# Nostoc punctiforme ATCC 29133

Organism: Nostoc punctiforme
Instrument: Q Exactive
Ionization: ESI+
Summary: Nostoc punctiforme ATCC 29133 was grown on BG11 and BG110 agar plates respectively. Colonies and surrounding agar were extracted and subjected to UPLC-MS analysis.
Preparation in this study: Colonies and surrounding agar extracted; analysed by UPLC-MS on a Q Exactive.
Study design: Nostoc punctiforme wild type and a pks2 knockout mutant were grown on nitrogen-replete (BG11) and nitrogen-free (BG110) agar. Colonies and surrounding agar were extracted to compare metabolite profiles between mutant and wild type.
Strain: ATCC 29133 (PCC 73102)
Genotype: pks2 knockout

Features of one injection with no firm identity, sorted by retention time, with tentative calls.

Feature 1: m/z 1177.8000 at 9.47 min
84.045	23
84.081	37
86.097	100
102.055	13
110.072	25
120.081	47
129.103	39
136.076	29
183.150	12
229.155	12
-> By mass alone: 136.076 C8H10NO+, 86.097 C5H12N+, 84.081 C5H10N+. Commonly read as 136.076 (tyrosine immonium), 86.097 (leucine or isoleucine immonium), 84.081 (lysine or pipecolate immonium), though other structures fit.

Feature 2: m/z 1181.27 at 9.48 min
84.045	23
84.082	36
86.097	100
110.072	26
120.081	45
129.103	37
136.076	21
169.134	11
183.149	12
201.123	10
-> By mass alone: 86.097 C5H12N+, 84.082 C5H10N+, 84.045 C4H6NO+. Commonly read as 86.097 (leucine or isoleucine immonium), 84.082 (lysine or pipecolate immonium), 84.045 (glutamate or glutamine fragment), though other structures fit.

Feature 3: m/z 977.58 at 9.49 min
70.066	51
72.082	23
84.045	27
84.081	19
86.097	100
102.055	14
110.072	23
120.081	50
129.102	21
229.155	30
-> By mass alone: 86.097 C5H12N+, 84.045 C4H6NO+, 70.066 C4H8N+. Commonly read as 86.097 (leucine or isoleucine immonium), 84.045 (glutamate or glutamine fragment), 70.066 (proline immonium), though other structures fit.

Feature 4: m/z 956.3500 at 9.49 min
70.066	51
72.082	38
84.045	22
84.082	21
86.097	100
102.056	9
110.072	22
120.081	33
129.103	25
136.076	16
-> By mass alone: 86.097 C5H12N+, 72.082 C4H10N+, 70.066 C4H8N+. Commonly read as 86.097 (leucine or isoleucine immonium), 70.066 (proline immonium), though other structures fit.

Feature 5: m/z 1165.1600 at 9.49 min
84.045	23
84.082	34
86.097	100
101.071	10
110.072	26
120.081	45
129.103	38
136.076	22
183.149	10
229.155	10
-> By mass alone: 110.072 C5H8N3+, 86.097 C5H12N+, 84.082 C5H10N+. Commonly read as 110.072 (histidine immonium), 86.097 (leucine or isoleucine immonium), 84.082 (lysine or pipecolate immonium), though other structures fit.

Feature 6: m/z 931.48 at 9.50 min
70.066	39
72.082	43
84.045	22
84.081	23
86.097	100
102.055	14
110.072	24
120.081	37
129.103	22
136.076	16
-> By mass alone: 86.097 C5H12N+, 72.082 C4H10N+, 70.066 C4H8N+. Commonly read as 86.097 (leucine or isoleucine immonium), 70.066 (proline immonium), though other structures fit.

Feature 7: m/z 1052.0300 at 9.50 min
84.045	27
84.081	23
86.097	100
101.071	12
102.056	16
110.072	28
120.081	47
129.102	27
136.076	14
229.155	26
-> By mass alone: 110.072 C5H8N3+, 86.097 C5H12N+, 84.045 C4H6NO+. Commonly read as 110.072 (histidine immonium), 86.097 (leucine or isoleucine immonium), 84.045 (glutamate or glutamine fragment), though other structures fit.

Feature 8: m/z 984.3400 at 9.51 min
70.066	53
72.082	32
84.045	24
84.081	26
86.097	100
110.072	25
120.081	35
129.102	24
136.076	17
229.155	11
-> By mass alone: 86.097 C5H12N+, 72.082 C4H10N+, 70.066 C4H8N+. Commonly read as 86.097 (leucine or isoleucine immonium), 70.066 (proline immonium), though other structures fit.

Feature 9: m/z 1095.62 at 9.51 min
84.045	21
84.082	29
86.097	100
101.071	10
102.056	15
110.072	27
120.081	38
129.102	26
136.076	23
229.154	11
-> By mass alone: 110.072 C5H8N3+, 86.097 C5H12N+, 84.082 C5H10N+. Commonly read as 110.072 (histidine immonium), 86.097 (leucine or isoleucine immonium), 84.082 (lysine or pipecolate immonium), though other structures fit.

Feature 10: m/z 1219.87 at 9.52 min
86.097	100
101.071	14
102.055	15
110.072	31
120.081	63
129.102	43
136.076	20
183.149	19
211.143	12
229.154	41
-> By mass alone: 136.076 C8H10NO+, 102.055 C4H8NO2+, 86.097 C5H12N+. Commonly read as 136.076 (tyrosine immonium), 86.097 (leucine or isoleucine immonium), though other structures fit.

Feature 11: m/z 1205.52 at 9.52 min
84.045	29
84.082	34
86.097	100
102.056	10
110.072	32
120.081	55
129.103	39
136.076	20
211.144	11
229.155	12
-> By mass alone: 86.097 C5H12N+, 84.082 C5H10N+, 84.045 C4H6NO+. Commonly read as 86.097 (leucine or isoleucine immonium), 84.082 (lysine or pipecolate immonium), 84.045 (glutamate or glutamine fragment), though other structures fit.

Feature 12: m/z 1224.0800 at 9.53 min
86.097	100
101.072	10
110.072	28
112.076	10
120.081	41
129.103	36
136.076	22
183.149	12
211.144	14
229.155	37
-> By mass alone: 112.076 C6H10NO+, 110.072 C5H8N3+, 86.097 C5H12N+. Commonly read as 110.072 (histidine immonium), 86.097 (leucine or isoleucine immonium), though other structures fit.

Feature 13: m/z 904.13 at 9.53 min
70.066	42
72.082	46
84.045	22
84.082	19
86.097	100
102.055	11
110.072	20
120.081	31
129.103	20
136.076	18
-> By mass alone: 86.097 C5H12N+, 72.082 C4H10N+, 70.066 C4H8N+. Commonly read as 86.097 (leucine or isoleucine immonium), 70.066 (proline immonium), though other structures fit.

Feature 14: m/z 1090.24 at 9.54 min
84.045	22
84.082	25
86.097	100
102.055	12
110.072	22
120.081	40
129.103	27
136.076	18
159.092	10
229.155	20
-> By mass alone: 86.097 C5H12N+, 84.082 C5H10N+, 84.045 C4H6NO+. Commonly read as 86.097 (leucine or isoleucine immonium), 84.082 (lysine or pipecolate immonium), 84.045 (glutamate or glutamine fragment), though other structures fit.

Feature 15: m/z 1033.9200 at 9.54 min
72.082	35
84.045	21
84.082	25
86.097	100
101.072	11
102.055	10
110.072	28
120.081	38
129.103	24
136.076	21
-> By mass alone: 86.097 C5H12N+, 84.082 C5H10N+, 72.082 C4H10N+. Commonly read as 86.097 (leucine or isoleucine immonium), 84.082 (lysine or pipecolate immonium), though other structures fit.

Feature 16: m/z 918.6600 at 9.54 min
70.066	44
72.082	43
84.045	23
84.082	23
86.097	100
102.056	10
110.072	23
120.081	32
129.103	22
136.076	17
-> By mass alone: 86.097 C5H12N+, 72.082 C4H10N+, 70.066 C4H8N+. Commonly read as 86.097 (leucine or isoleucine immonium), 70.066 (proline immonium), though other structures fit.

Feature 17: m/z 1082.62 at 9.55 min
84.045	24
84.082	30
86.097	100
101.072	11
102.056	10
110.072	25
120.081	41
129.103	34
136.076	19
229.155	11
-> By mass alone: 110.072 C5H8N3+, 86.097 C5H12N+, 84.082 C5H10N+. Commonly read as 110.072 (histidine immonium), 86.097 (leucine or isoleucine immonium), 84.082 (lysine or pipecolate immonium), though other structures fit.

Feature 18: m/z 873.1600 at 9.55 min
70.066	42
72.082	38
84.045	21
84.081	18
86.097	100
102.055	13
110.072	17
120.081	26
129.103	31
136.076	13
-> By mass alone: 86.097 C5H12N+, 72.082 C4H10N+, 70.066 C4H8N+. Commonly read as 86.097 (leucine or isoleucine immonium), 70.066 (proline immonium), though other structures fit.

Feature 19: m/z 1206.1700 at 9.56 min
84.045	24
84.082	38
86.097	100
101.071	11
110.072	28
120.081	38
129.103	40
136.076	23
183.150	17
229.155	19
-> By mass alone: 110.072 C5H8N3+, 86.097 C5H12N+, 84.082 C5H10N+. Commonly read as 110.072 (histidine immonium), 86.097 (leucine or isoleucine immonium), 84.082 (lysine or pipecolate immonium), though other structures fit.

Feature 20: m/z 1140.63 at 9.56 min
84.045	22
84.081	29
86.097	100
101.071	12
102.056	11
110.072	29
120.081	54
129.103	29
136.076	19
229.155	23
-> By mass alone: 110.072 C5H8N3+, 86.097 C5H12N+, 84.081 C5H10N+. Commonly read as 110.072 (histidine immonium), 86.097 (leucine or isoleucine immonium), 84.081 (lysine or pipecolate immonium), though other structures fit.

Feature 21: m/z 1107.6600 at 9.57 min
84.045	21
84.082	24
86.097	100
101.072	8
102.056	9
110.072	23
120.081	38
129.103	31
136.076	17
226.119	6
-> By mass alone: 86.097 C5H12N+, 84.082 C5H10N+, 84.045 C4H6NO+. Commonly read as 86.097 (leucine or isoleucine immonium), 84.082 (lysine or pipecolate immonium), 84.045 (glutamate or glutamine fragment), though other structures fit.

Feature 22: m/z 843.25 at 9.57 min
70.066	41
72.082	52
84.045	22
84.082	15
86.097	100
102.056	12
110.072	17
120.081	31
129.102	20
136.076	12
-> By mass alone: 86.097 C5H12N+, 72.082 C4H10N+, 70.066 C4H8N+. Commonly read as 86.097 (leucine or isoleucine immonium), 70.066 (proline immonium), though other structures fit.

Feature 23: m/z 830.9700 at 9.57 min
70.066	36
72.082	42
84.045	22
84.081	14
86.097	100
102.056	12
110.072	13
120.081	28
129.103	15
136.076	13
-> By mass alone: 86.097 C5H12N+, 72.082 C4H10N+, 70.066 C4H8N+. Commonly read as 86.097 (leucine or isoleucine immonium), 70.066 (proline immonium), though other structures fit.

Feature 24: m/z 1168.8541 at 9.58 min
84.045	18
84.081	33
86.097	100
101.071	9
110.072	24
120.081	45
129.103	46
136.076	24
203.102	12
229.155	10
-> By mass alone: 136.076 C8H10NO+, 86.097 C5H12N+, 84.081 C5H10N+. Commonly read as 136.076 (tyrosine immonium), 86.097 (leucine or isoleucine immonium), 84.081 (lysine or pipecolate immonium), though other structures fit.

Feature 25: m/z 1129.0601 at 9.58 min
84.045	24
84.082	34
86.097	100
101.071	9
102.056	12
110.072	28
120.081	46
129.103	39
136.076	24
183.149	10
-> By mass alone: 86.097 C5H12N+, 84.082 C5H10N+, 84.045 C4H6NO+. Commonly read as 84.082 (lysine or pipecolate immonium), 84.045 (glutamate or glutamine fragment), though other structures fit.

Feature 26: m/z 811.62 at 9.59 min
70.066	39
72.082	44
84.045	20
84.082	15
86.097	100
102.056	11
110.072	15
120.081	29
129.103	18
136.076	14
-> By mass alone: 86.097 C5H12N+, 72.082 C4H10N+, 70.066 C4H8N+. Commonly read as 86.097 (leucine or isoleucine immonium), 70.066 (proline immonium), though other structures fit.

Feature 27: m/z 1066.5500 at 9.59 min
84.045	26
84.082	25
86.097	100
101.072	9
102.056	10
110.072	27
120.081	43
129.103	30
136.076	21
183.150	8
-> By mass alone: 86.097 C5H12N+, 84.082 C5H10N+, 84.045 C4H6NO+. Commonly read as 86.097 (leucine or isoleucine immonium), 84.082 (lysine or pipecolate immonium), 84.045 (glutamate or glutamine fragment), though other structures fit.

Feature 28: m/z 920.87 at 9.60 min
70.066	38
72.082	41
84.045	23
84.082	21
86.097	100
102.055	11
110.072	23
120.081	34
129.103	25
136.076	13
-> By mass alone: 86.097 C5H12N+, 72.082 C4H10N+, 70.066 C4H8N+. Commonly read as 86.097 (leucine or isoleucine immonium), 70.066 (proline immonium), though other structures fit.

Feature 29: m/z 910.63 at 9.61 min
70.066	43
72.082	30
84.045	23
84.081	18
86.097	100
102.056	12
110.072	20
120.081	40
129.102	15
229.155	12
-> By mass alone: 86.097 C5H12N+, 72.082 C4H10N+, 70.066 C4H8N+. Commonly read as 86.097 (leucine or isoleucine immonium), 70.066 (proline immonium), though other structures fit.

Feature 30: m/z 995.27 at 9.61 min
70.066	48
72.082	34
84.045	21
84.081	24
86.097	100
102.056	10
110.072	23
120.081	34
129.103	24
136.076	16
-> By mass alone: 86.097 C5H12N+, 72.082 C4H10N+, 70.066 C4H8N+. Commonly read as 86.097 (leucine or isoleucine immonium), 70.066 (proline immonium), though other structures fit.

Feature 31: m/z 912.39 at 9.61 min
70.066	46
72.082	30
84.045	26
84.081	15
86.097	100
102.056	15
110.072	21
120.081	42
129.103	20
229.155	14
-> By mass alone: 86.097 C5H12N+, 72.082 C4H10N+, 70.066 C4H8N+. Commonly read as 86.097 (leucine or isoleucine immonium), 70.066 (proline immonium), though other structures fit.

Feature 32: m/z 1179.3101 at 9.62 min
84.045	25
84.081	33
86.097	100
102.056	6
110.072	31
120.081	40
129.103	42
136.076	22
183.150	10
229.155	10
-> By mass alone: 110.072 C5H8N3+, 86.097 C5H12N+, 84.081 C5H10N+. Commonly read as 110.072 (histidine immonium), 86.097 (leucine or isoleucine immonium), 84.081 (lysine or pipecolate immonium), though other structures fit.

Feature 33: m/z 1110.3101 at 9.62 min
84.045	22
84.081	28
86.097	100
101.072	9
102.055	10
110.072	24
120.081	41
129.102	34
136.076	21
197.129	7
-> By mass alone: 86.097 C5H12N+, 84.081 C5H10N+, 84.045 C4H6NO+. Commonly read as 86.097 (leucine or isoleucine immonium), 84.081 (lysine or pipecolate immonium), 84.045 (glutamate or glutamine fragment), though other structures fit.

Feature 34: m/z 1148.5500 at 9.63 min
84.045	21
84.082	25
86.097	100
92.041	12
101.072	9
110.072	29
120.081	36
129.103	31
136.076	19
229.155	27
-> By mass alone: 86.097 C5H12N+, 84.082 C5H10N+, 84.045 C4H6NO+. Commonly read as 86.097 (leucine or isoleucine immonium), 84.082 (lysine or pipecolate immonium), 84.045 (glutamate or glutamine fragment), though other structures fit.
